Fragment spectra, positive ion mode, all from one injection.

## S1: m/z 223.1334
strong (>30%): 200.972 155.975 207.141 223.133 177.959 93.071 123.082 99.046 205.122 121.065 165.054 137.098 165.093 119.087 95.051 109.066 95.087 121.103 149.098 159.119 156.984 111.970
Precursor loses H2O to 205.122, CH2O2 + H2O to 159.119. Fragments with one fitting formula: 121.065 C8H9O+. RT = 0.1 min

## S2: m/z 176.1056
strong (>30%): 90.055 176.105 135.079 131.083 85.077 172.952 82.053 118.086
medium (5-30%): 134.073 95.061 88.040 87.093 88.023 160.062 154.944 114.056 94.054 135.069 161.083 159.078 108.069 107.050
Precursor loses CH3NO to 131.083. RT = 0.1 min

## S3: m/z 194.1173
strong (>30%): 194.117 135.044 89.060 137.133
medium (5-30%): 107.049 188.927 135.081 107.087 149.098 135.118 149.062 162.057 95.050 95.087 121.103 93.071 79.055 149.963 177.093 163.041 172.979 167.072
Composition C11H16NO2+; not identified further. RT = 0.1 min

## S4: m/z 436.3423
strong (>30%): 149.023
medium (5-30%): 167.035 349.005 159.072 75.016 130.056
Best ion formula, uncertain: C26H46NO4+. Likely class: Benzene and substituted derivatives. Estimated probability 0.81. RT = 0.1 min.
Structure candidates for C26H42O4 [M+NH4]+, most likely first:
  Dinonyl phthalate, CCCCCCCCCOC(=O)c1ccccc1C(=O)OCCCCCCCCC 0.17
  2-octadecoxycarbonylbenzoic acid, CCCCCCCCCCCCCCCCCCOC(=O)c1ccccc1C(=O)O 0.07
  2-(16-methylheptadecan-7-yloxycarbonyl)benzoic acid, CCCCCCC(CCCCCCCCC(C)C)OC(=O)c1ccccc1C(=O)O 0.04
  2-(2-methylheptadecan-4-yloxycarbonyl)benzoic acid, CCCCCCCCCCCCCC(CC(C)C)OC(=O)c1ccccc1C(=O)O 0.04
  Octyl decyl phthalate, CCCCCCCCCCOC(=O)c1ccccc1C(=O)OCCCCCCCC 0.04
  other 0.64
Peaks:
  149.023 C8H5O3+

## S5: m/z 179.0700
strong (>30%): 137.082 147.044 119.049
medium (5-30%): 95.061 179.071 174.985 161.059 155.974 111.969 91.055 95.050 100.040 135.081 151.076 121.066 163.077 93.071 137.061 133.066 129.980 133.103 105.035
Composition C10H11O3+; not identified further. This scan alone may not settle the call. Much of the strong signal is not assigned to this ion. RT = 0.1 min

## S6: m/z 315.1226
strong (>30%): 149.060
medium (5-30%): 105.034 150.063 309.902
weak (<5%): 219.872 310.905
[M+H]+ of C18H18O5; probably Diethylene glycol dibenzoate, O=C(OCCOCCOC(=O)c1ccccc1)c1ccccc1 or a near isomer. Estimated probability 0.89. RT = 0.1 min.
Structure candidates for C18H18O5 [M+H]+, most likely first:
  Diethylene glycol dibenzoate, O=C(OCCOCCOC(=O)c1ccccc1)c1ccccc1 0.42
  other 0.58
Peaks:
  105.034 C7H5O+
  149.060 C9H9O2+ (loss of C9H10O3)

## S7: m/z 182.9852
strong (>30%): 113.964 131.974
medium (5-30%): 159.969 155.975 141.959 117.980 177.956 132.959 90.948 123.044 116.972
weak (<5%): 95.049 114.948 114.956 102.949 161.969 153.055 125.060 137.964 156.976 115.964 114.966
Likely inorganic or metal-containing ion. Estimated probability 0.80. RT = 0.1 min

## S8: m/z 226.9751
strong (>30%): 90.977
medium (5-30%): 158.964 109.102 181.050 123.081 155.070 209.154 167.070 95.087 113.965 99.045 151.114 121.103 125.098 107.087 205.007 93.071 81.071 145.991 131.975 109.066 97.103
Likely inorganic or metal-containing ion. This scan alone may not settle the call. Estimated probability 0.78. RT = 0.1 min

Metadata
Listed for the study as a whole: Homo sapiens, environmental samples
Acquired on: Orbitrap (Q-Exactive)
Study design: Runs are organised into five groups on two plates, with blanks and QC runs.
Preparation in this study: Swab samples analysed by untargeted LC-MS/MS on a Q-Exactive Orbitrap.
Material: swab
